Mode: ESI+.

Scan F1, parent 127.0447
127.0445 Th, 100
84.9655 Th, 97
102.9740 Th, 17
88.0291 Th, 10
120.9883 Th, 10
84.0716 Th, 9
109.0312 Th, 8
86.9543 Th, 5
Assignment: Likely inorganic or metal-containing ion. A better scan would help confirm this. Observed at 44 s.

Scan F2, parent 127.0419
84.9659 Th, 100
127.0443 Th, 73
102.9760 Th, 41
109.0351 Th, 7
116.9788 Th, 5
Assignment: Likely inorganic or metal-containing ion. Observed at 67 s.

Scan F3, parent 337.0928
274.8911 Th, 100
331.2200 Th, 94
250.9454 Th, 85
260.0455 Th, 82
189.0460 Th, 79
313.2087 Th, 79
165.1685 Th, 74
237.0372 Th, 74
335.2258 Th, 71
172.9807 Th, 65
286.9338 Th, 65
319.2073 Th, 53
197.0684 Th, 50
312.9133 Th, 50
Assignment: Best ion formula, uncertain: C16H18ClN2O4+. A better scan would help confirm this. Observed at 86 s.

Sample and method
Instrument: impact
Study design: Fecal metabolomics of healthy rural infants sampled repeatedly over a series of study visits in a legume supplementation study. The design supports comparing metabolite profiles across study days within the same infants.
Run type: blank
Method: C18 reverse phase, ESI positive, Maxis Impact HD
Study: Malawi Legume Study
